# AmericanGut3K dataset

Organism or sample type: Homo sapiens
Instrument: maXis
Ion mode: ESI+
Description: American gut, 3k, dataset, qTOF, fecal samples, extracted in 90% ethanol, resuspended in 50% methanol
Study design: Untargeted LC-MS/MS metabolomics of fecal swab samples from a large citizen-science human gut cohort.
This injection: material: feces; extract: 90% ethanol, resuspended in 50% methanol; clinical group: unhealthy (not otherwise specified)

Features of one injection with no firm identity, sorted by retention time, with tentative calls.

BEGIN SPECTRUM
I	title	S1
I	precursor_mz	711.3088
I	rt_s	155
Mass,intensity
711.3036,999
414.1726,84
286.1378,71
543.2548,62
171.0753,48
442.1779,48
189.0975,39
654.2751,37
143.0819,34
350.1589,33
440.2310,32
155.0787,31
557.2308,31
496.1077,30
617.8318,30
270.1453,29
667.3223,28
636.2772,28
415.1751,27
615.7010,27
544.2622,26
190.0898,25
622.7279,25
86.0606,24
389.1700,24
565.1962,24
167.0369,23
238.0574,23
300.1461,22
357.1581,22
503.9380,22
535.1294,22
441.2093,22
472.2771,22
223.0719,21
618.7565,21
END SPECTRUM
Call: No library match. No confident formula. Losses from the precursor: C2H5NO2 to 636.2772. Small ions: 171.0753 C7H11N2O3+, 86.0606 C4H8NO+.

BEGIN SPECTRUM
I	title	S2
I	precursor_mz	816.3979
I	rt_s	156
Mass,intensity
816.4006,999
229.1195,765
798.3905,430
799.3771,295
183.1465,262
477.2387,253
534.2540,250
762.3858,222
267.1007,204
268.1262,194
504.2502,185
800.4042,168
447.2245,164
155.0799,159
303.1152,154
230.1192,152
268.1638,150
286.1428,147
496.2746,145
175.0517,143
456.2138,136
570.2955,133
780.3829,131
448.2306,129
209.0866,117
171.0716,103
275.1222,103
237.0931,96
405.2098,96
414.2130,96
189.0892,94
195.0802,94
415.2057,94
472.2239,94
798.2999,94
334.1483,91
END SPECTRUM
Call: Likely formula C35H57N7O15 ([M+H]+, ion C35H58N7O15+). A better scan would help confirm this. (p = 0.71).
Fragment ions: 155.0799: C5H9N5O+•; 189.0892: C10H11N3O+•; 195.0802: C14H11O+; 229.1195: C11H13N6+; 267.1007: C17H15O3+; 275.1222: C11H19N2O6+; 286.1428: C17H20NO3+; 334.1483: C14H24NO8+; 472.2239: C16H34N5O11+; 477.2387: C16H37N4O12+; 504.2502: C17H38N5O12+; 762.3858: C32H56N7O14+ (C3H2O lost); 816.4006: C35H58N7O15+ precursor
Candidates for C35H57N7O15 [M+H]+, with the chance of each: O=C(CCC(C(=O)O)N1CCN(C(CCC(=O)NCC(O)CO)C(=O)O)Cc2cccc(n2)CN(C(CCC(=O)NCC(O)CO)C(=O)O)CC1)NCC(O)CO, p=0.29; not listed, p=0.71

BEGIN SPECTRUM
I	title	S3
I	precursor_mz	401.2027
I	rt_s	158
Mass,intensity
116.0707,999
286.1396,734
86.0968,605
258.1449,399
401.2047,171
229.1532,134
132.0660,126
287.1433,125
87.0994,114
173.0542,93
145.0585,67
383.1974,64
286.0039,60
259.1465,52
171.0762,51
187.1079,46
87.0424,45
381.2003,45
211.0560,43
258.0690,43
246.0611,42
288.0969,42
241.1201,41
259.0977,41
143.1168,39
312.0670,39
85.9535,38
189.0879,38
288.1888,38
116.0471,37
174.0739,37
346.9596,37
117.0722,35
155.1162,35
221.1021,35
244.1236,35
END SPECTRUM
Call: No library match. Formula candidates: C17H29N4O7+ 0.13. Small ions: 171.0762 C7H11N2O3+, 132.0660 C5H10NO3+, 116.0707 C5H10NO2+, 86.0968 C5H12N+. Possible markers: 86.0968 (leucine or isoleucine immonium).

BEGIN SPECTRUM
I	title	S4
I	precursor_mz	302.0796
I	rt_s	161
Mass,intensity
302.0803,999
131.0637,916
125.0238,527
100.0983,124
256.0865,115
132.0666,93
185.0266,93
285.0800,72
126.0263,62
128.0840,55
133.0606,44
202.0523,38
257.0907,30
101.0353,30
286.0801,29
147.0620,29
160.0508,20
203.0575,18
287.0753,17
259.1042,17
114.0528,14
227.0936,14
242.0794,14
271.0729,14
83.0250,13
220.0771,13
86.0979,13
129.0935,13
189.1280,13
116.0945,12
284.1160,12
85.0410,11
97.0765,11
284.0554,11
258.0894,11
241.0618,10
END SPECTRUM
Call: [M+H]+ of C11H15N3O5S, probably CNC(=C[N+](=O)[O-])NCCSCc1ccc(C(=O)O)o1. Likely class: Furans. (p = 0.75).
Fragment ions: 125.0238: C6H5O3+ from *Cc1ccc(C(=O)O)o1; 131.0637: C5H11N2S+; 133.0606: C4H9N2O3+; 185.0266: C8H9O3S+ from *CCSCc1ccc(C(=O)O)o1; 202.0523: C8H12NO3S+ from *NCCSCc1ccc(C(=O)O)o1; 302.0803: C11H16N3O5S+ precursor
Candidates for C11H15N3O5S [M+H]+, with the chance of each: CNC(=C[N+](=O)[O-])NCCSCc1ccc(C(=O)O)o1, p=0.75; not listed, p=0.25

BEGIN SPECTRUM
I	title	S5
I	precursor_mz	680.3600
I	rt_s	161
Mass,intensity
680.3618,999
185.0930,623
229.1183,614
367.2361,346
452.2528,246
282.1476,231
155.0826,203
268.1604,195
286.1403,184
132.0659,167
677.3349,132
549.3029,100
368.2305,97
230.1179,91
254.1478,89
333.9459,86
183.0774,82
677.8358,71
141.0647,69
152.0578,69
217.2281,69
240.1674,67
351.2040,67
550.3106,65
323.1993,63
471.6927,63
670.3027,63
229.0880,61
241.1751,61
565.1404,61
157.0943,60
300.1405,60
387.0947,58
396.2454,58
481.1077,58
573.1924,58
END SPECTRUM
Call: Likely formula C31H49N7O10 ([M+H]+, ion C31H50N7O10+). Likely class: Polypeptides. A better scan would help confirm this. (p = 0.92).
Fragment ions: 132.0659: C5H10NO3+; 141.0647: C6H9N2O2+; 152.0578: C7H8N2O2+•; 230.1179: C14H16NO2+; 268.1604: C8H22N5O5+; 282.1476: C18H20NO2+; 323.1993: C22H27O2+; 367.2361: C23H31N2O2+; 396.2454: C15H34N5O7+; 452.2528: C26H34N3O4+; 680.3618: C31H50N7O10+ precursor

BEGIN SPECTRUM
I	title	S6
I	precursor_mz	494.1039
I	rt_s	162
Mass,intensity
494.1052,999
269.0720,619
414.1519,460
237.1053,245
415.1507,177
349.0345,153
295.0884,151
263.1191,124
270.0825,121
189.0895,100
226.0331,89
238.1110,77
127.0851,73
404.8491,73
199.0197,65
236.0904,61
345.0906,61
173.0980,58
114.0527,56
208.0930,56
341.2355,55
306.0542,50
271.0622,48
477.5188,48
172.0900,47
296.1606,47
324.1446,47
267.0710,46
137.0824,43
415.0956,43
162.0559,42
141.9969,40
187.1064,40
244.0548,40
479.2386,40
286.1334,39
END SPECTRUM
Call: Tentative composition C21H24N3O7S2+. A better scan would help confirm this. (p = 0.69).
Fragment ions: 172.0900: C7H14N3S+; 187.1064: C8H15N2O3+; 189.0895: C10H11N3O+•; 199.0197: C4H11N2O3S2+; 226.0331: C9H8NO6+; 236.0904: C12H14NO4+; 237.1053: C12H17N2OS+; 269.0720: C12H15NO4S+•; 286.1334: C19H16N3+; 295.0884: C17H15N2OS+; 306.0542: C13H12N3O4S+; 345.0906: C17H17N2O4S+; 349.0345: C20H13O2S2+; 415.0956: C20H19N2O6S+ (CH5NOS lost); 415.1507: C21H23N2O7+ (HNS2 lost); 494.1052: C21H24N3O7S2+ precursor

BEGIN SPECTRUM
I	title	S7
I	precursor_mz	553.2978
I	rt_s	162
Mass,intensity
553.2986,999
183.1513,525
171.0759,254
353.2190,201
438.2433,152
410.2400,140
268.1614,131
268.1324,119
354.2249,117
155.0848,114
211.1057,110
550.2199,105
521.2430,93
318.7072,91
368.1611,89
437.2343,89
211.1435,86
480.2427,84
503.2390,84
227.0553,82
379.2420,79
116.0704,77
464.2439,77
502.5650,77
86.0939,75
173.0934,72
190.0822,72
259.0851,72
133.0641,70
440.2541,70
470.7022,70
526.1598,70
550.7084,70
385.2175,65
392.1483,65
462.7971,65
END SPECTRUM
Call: Tentative composition C25H41N6O8+. This ion alone may not settle the call. (p = 0.71).
Fragment ions: 116.0704: C5H10NO2+; 133.0641: C9H9O+; 155.0848: C12H11+; 171.0759: C7H11N2O3+; 173.0934: C10H11N3+•; 190.0822: C6H12N3O4+; 211.1057: C8H13N5O2+•; 211.1435: C11H19N2O2+; 259.0851: C17H11N2O+; 268.1324: C17H18NO2+; 268.1614: C8H22N5O5+; 379.2420: C17H35N2O7+; 385.2175: C16H29N6O5+; 410.2400: C19H32N5O5+; 437.2343: C16H33N6O8+; 440.2541: C23H32N6O3+•; 480.2427: C22H34N5O7+ (C3H7NO lost); 553.2986: C25H41N6O8+ precursor

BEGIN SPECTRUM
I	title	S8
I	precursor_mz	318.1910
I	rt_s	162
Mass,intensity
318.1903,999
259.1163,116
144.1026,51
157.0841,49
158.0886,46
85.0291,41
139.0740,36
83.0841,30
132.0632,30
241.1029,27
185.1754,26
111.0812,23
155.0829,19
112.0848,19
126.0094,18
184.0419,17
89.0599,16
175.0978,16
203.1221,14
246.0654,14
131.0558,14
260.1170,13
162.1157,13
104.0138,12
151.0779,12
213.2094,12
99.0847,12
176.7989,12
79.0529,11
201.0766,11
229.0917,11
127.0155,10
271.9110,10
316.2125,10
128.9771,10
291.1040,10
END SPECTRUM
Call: Likely formula C15H27NO6 ([M+H]+, ion C15H28NO6+).

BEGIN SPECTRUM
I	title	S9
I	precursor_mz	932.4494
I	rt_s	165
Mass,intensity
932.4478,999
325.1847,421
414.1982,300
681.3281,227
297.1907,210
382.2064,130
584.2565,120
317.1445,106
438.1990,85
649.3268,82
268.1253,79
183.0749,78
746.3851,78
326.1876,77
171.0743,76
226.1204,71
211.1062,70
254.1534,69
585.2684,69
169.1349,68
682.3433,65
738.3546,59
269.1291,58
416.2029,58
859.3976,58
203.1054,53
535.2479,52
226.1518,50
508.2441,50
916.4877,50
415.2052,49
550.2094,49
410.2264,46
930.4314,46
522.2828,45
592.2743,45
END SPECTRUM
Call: Tentative composition C44H70NO20+. (p = 0.53).
Fragment ions: 203.1054: C13H15O2+; 226.1204: C12H18O4+•; 254.1534: C17H20NO+; 268.1253: C21H16+•; 297.1907: C13H29O7+; 317.1445: C11H25O10+; 325.1847: C14H29O8+; 382.2064: C16H32NO9+; 414.1982: C31H26O+•; 415.2052: C31H27O+; 438.1990: C33H26O+•; 508.2441: C30H36O7+•; 522.2828: C28H42O9+•; 592.2743: C30H42NO11+; 649.3268: C27H53O17+; 681.3281: C31H53O16+; 682.3433: C34H52NO13+; 738.3546: C33H56NO17+; 746.3851: C40H58O13+•; 932.4478: C44H70NO20+ precursor

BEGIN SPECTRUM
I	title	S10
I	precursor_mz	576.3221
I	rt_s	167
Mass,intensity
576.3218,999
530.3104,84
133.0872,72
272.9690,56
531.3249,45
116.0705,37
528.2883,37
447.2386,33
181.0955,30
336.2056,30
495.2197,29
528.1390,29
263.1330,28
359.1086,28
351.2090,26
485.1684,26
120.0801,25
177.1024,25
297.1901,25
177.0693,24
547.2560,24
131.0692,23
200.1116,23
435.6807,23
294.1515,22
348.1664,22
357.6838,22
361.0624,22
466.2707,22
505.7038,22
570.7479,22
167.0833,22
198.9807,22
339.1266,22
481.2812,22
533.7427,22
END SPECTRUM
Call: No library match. No confident formula. Small ions: 120.0801 C8H10N+, 116.0705 C5H10NO2+. Possible markers: 120.0801 (phenylalanine immonium).

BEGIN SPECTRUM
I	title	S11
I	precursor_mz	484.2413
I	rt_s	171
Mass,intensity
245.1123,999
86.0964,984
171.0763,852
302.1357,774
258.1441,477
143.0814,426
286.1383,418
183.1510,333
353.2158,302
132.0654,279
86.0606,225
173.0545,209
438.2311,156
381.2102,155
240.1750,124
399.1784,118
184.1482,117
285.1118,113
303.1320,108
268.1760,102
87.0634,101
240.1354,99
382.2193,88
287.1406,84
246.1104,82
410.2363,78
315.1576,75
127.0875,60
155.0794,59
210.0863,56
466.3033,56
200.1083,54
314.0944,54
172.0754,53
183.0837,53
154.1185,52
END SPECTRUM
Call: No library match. No confident formula. Small ions: 173.0545 C6H9N2O4+, 171.0763 C7H11N2O3+, 143.0814 C6H11N2O2+, 132.0654 C5H10NO3+, 86.0964 C5H12N+, 86.0606 C4H8NO+. Possible markers: 86.0964 (leucine or isoleucine immonium).

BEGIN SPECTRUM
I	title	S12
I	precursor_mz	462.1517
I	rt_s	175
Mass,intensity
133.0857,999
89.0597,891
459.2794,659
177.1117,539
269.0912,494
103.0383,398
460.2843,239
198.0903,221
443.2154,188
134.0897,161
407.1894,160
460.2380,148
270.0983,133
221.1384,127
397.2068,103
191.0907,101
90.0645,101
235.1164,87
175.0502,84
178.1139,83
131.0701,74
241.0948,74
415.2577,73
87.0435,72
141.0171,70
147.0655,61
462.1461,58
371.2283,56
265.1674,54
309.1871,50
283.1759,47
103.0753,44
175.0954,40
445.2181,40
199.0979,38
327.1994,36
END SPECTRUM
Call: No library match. No confident formula. Small ions: 133.0857 C6H13O3+, 131.0701 C6H11O3+, 103.0383 C4H7O3+, 89.0597 C4H9O2+, 87.0435 C4H7O2+. Possible markers: 133.0857 (polyethylene glycol unit), 89.0597 (polyethylene glycol unit).

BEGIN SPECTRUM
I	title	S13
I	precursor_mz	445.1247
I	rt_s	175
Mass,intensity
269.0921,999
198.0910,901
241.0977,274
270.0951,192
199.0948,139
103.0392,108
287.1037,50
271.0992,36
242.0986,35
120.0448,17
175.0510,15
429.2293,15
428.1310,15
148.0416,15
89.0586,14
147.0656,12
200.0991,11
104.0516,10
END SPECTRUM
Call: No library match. No confident formula. Losses from the precursor: C6H8O6 to 269.0921. Small ions: 103.0392 C4H7O3+.

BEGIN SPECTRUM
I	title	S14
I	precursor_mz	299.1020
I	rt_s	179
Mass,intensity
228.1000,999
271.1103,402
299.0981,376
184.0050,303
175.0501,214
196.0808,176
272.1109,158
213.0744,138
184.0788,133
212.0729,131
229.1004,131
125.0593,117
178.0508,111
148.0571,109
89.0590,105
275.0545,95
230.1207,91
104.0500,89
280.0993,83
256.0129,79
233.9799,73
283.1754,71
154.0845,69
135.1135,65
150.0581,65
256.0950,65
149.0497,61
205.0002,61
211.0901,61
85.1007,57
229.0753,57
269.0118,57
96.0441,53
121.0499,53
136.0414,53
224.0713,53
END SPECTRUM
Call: Tentative composition C16H15N2O4+.

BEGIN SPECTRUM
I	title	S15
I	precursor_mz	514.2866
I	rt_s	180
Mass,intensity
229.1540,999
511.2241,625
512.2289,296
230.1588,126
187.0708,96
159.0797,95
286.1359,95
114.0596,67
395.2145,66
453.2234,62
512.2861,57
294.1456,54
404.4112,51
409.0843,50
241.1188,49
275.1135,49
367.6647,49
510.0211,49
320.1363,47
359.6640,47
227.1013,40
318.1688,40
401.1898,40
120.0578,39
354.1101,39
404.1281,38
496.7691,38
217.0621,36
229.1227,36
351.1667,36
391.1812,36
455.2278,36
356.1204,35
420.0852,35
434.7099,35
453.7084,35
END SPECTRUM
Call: Ion formula C23H40N5O8+; adduct and structure open. A better scan would help confirm this.

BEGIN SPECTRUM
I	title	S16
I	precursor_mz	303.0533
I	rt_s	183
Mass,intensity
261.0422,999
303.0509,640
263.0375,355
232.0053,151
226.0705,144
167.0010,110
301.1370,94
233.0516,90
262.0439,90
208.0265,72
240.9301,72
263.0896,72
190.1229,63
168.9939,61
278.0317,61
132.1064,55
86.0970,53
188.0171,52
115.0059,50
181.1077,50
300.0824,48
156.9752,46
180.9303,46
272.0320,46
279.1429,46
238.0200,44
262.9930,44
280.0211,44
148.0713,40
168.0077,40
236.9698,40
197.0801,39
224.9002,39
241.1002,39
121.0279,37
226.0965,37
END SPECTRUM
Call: Tentative composition C15H12ClN2O3+. (p = 0.56).
Fragment ions: 115.0059: C4H4ClN2+; 167.0010: C7H4ClN2O+; 261.0422: C13H10ClN2O2+ (C2H2O lost); 303.0509: C15H12ClN2O3+ precursor
Candidates for C15H11ClN2O3 [M+H]+, with the chance of each: O=C1CC(=O)N(c2ccc(O)cc2)c2cc(Cl)ccc2N1, p=0.32; not listed, p=0.68
